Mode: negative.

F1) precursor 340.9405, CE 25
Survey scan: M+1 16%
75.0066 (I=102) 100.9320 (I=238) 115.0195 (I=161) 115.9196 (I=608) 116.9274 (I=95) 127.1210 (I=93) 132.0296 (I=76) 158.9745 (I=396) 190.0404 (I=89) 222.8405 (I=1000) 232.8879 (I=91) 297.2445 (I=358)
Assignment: Likely inorganic or metal-containing ion. Estimated probability 0.80. Retention time: 0.9 min.

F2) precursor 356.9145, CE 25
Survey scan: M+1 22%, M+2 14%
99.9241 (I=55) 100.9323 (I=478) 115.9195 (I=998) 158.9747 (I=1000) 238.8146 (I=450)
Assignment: Likely inorganic or metal-containing ion. Estimated probability 0.80. Retention time: 0.9 min.

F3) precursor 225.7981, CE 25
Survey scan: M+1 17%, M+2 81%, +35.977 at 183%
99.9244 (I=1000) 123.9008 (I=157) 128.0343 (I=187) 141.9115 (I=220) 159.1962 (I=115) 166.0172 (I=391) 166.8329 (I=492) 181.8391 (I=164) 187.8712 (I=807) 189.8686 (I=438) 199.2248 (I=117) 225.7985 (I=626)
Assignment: Likely inorganic or metal-containing ion. Estimated probability 0.80. Retention time: 0.7 min.

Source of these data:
MS platform: Thermo Q Exactive Orbitrap
Sample: run type: pooled QC; method: negative ion mode; chromatography: Reversed phase; ACQUITY UPLC CSH C18 (150 x 2.1mm,1.7um); sample source: Renal cancer cells (RCC4) Factor Value[Ion
Title: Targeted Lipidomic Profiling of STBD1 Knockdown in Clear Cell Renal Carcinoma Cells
